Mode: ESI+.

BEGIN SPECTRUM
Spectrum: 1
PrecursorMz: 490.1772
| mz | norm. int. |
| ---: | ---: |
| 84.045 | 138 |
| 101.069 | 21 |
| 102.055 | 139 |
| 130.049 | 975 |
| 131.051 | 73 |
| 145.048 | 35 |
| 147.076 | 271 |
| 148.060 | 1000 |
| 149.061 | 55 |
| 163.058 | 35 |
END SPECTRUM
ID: Probably not a sample metabolite as such: magnesium adduct ion, MgC17H30N4O11+. RT = 19 s

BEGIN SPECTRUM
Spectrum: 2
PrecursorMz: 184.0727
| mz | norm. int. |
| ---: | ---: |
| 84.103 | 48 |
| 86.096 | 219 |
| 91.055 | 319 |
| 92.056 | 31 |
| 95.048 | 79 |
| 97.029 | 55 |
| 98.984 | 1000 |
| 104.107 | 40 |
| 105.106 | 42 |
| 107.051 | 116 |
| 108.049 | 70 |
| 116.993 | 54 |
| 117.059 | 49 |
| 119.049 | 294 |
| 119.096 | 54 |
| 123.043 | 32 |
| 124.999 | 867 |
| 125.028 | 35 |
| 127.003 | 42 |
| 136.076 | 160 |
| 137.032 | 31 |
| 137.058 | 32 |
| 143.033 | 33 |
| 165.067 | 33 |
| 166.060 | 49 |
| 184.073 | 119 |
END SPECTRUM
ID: Likely Phosphocholine, C[N+](C)(C)CCOP(=O)([O-])O (C5H15NO4P, [M]+). RT = 20 s.
Ranked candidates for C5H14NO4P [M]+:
- Phosphocholine, C[N+](C)(C)CCOP(=O)([O-])O, p=90%
- none of these, p=10%
Annotated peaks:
- 184.073 = precursor
- 124.999 = C2H6O4P+ loss of C3H9N
- 104.107 = C5H14NO+ choline
- 98.984 = H4O4P+ loss of C5H11N
- 86.096 = C5H12N+ loss of H3PO4

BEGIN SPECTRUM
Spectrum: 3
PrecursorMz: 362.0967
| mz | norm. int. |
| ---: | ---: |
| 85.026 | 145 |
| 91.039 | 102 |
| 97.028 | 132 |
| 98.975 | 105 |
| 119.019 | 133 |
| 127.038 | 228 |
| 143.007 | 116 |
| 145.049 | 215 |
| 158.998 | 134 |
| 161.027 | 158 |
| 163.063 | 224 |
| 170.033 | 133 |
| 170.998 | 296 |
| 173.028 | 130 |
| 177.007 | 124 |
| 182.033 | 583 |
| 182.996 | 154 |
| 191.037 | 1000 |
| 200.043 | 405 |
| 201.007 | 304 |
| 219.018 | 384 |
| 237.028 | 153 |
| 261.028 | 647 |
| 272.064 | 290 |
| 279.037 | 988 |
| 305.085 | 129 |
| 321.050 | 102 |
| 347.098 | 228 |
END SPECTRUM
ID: Precursor loses C6H10O5 to 200.043, C6H12O6 to 182.033. Fragments with one fitting formula: 91.039 C3H7O3+. No confident formula. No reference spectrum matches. RT = 22 s

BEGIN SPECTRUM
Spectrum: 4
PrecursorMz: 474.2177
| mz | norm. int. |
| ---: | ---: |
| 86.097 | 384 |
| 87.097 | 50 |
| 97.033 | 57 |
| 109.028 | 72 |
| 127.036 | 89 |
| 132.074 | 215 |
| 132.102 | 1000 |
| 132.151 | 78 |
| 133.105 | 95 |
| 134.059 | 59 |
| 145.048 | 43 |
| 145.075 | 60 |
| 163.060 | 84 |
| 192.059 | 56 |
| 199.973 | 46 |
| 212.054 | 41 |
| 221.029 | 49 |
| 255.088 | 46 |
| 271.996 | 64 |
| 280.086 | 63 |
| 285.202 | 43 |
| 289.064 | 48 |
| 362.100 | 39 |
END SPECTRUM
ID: Fragments with one fitting formula: 109.028 C6H5O2+, 86.097 C5H12N+. No confident formula. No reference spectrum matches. RT = 24 s

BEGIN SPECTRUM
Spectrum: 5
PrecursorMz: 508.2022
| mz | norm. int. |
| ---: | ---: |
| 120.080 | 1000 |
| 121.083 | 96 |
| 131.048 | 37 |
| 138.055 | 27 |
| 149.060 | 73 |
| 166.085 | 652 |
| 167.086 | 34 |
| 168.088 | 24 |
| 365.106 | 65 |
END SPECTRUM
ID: Tentative composition C21H34NO13+. Another ion of the same compound would help confirm this. RT = 30 s.
Annotated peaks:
- 365.106 = C14H21O11+
- 149.060 = C9H9O2+
- 120.080 = C8H10N+

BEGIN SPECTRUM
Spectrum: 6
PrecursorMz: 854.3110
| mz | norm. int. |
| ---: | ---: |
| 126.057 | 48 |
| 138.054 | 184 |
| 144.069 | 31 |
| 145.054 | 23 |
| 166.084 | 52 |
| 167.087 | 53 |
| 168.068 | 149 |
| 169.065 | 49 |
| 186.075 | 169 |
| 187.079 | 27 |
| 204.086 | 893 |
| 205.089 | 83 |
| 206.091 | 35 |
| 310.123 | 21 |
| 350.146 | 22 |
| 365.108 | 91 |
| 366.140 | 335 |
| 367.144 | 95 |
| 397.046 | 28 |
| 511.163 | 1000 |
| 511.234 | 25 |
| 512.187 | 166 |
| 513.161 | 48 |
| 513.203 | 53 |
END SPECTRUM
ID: Ion formula C32H56NO25+; adduct and structure open. This scan alone may not settle the call. RT = 32 s

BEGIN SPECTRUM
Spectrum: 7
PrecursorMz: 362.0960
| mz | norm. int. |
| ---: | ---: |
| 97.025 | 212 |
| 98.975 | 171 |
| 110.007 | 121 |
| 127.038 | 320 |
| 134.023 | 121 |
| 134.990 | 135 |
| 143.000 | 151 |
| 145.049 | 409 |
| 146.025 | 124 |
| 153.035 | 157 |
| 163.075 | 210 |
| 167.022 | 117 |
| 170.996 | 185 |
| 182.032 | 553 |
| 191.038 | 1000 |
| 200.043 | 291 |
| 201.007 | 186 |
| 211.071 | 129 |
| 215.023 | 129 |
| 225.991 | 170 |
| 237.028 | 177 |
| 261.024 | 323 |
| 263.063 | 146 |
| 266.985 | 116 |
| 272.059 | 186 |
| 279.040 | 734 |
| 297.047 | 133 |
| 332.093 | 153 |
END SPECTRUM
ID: Precursor loses C6H10O5 to 200.043, C6H12O6 to 182.032. No confident formula. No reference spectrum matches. RT = 54 s

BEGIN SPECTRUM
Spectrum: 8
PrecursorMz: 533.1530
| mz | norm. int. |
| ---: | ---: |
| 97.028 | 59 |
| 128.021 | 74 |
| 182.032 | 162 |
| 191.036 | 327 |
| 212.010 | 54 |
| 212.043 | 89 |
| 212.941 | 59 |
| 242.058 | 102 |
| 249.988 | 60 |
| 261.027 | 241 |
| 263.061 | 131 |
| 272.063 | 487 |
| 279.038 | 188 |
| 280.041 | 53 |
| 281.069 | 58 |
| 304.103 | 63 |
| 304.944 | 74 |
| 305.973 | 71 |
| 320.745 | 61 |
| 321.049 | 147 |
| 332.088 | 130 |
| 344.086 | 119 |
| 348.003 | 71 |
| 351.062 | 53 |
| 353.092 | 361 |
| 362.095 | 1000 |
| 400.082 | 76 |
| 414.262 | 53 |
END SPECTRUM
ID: Formula candidates: C26H26N2NaO9+ (90% of fragment height). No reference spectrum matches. RT = 55 s

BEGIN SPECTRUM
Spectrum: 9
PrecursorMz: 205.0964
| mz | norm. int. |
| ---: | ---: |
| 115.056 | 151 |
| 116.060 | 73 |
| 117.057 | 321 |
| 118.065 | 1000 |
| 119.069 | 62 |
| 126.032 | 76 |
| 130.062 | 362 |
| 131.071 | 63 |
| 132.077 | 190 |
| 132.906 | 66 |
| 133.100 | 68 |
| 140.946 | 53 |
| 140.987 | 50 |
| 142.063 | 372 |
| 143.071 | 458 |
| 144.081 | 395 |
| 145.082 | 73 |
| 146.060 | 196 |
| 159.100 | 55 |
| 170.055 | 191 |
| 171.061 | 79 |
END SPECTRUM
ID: [M+H]+ of C11H12N2O2; best candidate, uncertain: Tryptophan, NC(Cc1c[nH]c2ccccc12)C(=O)O. Class: Indoles and derivatives. This scan alone may not settle the call. RT = 55 s.
Ranked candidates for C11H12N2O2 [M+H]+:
- Tryptophan, NC(Cc1c[nH]c2ccccc12)C(=O)O, p=64%
- none of these, p=36%
Annotated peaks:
- 146.060 = C9H8NO+ loss of C2H5NO
- 144.081 = C10H10N+ loss of CH3NO2
- 118.065 = C8H8N+ loss of C3H5NO2
- 117.057 = C8H7N+•

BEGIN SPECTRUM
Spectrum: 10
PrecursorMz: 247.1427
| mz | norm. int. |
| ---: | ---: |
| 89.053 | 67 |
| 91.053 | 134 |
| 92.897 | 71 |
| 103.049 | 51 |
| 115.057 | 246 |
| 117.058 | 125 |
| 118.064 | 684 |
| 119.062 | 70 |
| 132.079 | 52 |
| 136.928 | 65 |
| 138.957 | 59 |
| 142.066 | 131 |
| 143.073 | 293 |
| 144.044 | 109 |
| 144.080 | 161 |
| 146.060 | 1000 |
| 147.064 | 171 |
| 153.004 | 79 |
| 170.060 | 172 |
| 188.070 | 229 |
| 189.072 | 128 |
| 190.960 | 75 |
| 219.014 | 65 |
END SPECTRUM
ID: Tentative composition C14H19N2O2+. This scan alone may not settle the call. RT = 82 s.
Annotated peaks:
- 188.070 = C11H10NO2+ loss of C3H9N
- 170.060 = C11H8NO+ loss of C3H11NO
- 146.060 = C9H8NO+
- 144.080 = C10H10N+
- 144.044 = C9H6NO+
- 143.073 = C10H9N+•
- 142.066 = C10H8N+
- 117.058 = C8H7N+•
- 103.049 = C3H7N2O2+

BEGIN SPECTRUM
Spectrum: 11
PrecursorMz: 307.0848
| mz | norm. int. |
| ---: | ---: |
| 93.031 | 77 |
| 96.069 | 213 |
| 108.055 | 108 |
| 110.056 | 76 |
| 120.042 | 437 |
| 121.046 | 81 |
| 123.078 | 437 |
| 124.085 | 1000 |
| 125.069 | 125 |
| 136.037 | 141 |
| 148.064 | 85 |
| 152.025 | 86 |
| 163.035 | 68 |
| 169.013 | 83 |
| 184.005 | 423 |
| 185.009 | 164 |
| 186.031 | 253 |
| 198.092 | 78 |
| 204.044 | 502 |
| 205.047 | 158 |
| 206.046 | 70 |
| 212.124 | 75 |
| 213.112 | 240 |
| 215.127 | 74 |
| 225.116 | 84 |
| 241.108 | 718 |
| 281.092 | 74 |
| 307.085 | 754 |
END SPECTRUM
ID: Ion formula C13H15N4O3S+; adduct and structure open. Class: Benzene and substituted derivatives. This scan alone may not settle the call. RT = 156 s.
Annotated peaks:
- 307.085 = precursor
- 241.108 = C13H13N4O+ loss of H2O2S
- 204.044 = C6H10N3O3S+
- 184.005 = C7H6NO3S+
- 136.037 = C5H4N4O+•
- 123.078 = C6H9N3+•

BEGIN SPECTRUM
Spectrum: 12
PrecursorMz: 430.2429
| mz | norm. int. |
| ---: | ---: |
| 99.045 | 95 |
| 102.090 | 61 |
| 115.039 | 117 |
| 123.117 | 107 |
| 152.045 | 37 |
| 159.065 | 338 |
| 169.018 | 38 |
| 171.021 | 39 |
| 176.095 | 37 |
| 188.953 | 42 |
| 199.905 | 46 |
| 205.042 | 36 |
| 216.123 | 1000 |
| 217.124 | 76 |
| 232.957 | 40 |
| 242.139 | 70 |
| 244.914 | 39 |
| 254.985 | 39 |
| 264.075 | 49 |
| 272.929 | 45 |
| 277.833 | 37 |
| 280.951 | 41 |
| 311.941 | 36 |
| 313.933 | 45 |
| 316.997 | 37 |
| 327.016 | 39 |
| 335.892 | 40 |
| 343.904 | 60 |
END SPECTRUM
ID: Tentative composition C21H36NO8+. This scan alone may not settle the call. RT = 205 s.
Annotated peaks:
- 242.139 = C12H20NO4+
- 216.123 = C10H18NO4+
- 159.065 = C7H11O4+
- 123.117 = C9H15+
- 115.039 = C5H7O3+

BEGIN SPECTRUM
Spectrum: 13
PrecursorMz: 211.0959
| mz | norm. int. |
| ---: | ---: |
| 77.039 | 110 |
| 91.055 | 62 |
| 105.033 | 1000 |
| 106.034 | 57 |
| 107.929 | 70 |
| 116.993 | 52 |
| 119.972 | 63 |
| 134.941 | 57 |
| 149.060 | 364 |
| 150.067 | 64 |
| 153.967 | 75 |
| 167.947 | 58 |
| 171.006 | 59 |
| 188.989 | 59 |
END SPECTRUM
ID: [M+H]+ of C11H14O4; best candidate, uncertain: 2-(2-Hydroxyethoxy)ethyl benzoate, O=C(OCCOCCO)c1ccccc1. Class: Benzene and substituted derivatives. This scan alone may not settle the call. RT = 222 s.
Ranked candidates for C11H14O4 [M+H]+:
- 2-(2-Hydroxyethoxy)ethyl benzoate, O=C(OCCOCCO)c1ccccc1, p=70%
- none of these, p=30%
Annotated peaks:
- 149.060 = C9H9O2+ loss of C2H6O2
- 105.033 = C7H5O+
- 91.055 = C7H7+
- 77.039 = C6H5+

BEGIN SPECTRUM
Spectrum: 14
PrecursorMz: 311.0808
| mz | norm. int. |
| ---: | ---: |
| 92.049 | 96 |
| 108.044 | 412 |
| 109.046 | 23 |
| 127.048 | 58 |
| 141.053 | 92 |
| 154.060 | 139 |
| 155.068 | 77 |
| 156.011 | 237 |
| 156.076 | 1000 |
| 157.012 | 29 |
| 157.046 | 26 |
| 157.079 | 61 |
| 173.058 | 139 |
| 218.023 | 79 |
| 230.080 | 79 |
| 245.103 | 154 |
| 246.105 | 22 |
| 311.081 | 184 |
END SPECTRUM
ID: Likely Sulfadimethoxine, COc1cc(NS(=O)(=O)c2ccc(N)cc2)nc(OC)n1 (C12H14N4O4S, [M+H]+). Class: Benzene and substituted derivatives. RT = 231 s.
Ranked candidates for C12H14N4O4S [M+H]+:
- Sulfadimethoxine, COc1cc(NS(=O)(=O)c2ccc(N)cc2)nc(OC)n1, p=78%
- sulphamoprine, COc1cc(OC)nc(NS(=O)(=O)c2ccc(N)cc2)n1, p=9%
- Sulfadoxine, COc1ncnc(NS(=O)(=O)c2ccc(N)cc2)c1OC, p=5%
- none of these, p=8%
Annotated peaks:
- 311.081 = precursor
- 245.103 = C12H13N4O2+ loss of H2O2S
- 218.023 = C6H8N3O4S+ from *S(=O)(=O)Nc1cc(OC)nc(OC)n1
- 173.058 = C9H7N3O+•
- 156.076 = C6H10N3O2+ from *Nc1cc(OC)nc(OC)n1
- 156.011 = C6H6NO2S+ from *S(=O)(=O)c1ccc(N)cc1
- 154.060 = C6H8N3O2+ from *Nc1cc(OC)nc(OC)n1
- 108.044 = C6H6NO+
- 92.049 = C6H6N+ from *c1ccc(N)cc1

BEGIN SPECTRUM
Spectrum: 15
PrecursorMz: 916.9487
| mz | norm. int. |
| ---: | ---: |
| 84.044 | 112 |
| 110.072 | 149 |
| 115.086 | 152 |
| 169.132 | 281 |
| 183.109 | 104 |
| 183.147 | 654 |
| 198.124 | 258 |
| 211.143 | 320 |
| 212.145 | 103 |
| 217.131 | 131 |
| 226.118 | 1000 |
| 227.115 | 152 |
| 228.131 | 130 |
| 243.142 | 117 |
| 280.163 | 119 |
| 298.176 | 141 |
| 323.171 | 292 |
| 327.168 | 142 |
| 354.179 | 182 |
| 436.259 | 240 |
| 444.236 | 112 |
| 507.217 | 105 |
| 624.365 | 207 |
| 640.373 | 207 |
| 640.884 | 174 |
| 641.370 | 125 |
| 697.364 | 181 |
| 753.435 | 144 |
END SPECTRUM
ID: Fragments with one fitting formula: 115.086 C5H11N2O+, 84.044 C4H6NO+. No confident formula. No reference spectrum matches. RT = 305 s

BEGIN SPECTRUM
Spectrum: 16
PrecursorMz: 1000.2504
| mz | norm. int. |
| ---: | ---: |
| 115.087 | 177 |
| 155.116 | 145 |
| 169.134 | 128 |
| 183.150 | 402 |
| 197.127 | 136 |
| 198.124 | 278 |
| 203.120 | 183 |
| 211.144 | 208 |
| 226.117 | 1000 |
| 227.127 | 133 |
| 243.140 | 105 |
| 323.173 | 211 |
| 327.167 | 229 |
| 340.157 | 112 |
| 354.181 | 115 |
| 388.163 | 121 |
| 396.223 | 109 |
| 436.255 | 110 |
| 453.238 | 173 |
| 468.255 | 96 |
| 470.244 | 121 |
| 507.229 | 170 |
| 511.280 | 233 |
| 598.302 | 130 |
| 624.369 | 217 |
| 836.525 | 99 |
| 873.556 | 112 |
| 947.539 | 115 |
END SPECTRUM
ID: Fragments with one fitting formula: 169.134 C9H17N2O+, 115.087 C5H11N2O+. No confident formula. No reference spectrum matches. RT = 306 s

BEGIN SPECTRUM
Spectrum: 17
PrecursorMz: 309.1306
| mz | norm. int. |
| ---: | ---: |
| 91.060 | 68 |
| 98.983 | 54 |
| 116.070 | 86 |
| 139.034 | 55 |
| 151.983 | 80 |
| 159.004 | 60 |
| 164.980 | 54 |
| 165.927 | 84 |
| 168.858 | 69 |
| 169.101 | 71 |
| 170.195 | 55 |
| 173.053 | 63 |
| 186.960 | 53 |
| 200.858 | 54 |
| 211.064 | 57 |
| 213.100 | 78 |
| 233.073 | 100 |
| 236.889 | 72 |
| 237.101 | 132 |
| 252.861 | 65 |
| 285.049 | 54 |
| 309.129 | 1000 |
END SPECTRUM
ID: Ion formula C14H22NaO6+; adduct and structure open. Another ion of the same compound would help confirm this. RT = 308 s

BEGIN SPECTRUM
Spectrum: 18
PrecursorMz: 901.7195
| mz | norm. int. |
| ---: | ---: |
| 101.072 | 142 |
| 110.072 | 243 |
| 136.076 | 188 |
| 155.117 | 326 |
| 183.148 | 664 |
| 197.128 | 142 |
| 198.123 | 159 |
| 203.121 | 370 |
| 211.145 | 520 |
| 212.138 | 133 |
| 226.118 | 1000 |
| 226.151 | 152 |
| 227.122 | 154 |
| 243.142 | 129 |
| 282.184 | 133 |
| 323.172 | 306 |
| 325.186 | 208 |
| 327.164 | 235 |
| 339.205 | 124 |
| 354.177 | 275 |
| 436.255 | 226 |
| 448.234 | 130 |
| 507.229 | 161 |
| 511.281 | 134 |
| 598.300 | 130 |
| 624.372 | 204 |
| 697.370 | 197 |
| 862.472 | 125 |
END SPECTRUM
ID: Fragments with one fitting formula: 136.076 C8H10NO+. No confident formula. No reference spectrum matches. RT = 313 s

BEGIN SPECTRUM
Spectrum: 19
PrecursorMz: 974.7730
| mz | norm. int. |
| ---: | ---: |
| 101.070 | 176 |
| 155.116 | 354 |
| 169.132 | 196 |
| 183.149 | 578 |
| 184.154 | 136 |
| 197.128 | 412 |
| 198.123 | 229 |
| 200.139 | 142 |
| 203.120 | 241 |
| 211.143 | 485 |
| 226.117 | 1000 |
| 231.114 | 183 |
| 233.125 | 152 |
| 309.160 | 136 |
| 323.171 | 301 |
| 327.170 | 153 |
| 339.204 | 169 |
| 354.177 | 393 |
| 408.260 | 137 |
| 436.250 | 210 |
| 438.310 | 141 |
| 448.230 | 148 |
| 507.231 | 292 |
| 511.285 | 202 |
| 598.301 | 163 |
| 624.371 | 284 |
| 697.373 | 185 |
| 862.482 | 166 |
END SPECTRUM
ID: No confident formula. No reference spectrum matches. RT = 315 s

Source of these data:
Organism or sample type: Homo sapiens
Instrument: maXis
Sample: extract: methanol-water (4:1); clinical group: healthy; material: breast milk; method: positive ESI, C18 RP-UPLC, maXis Impact, 10 uL injection
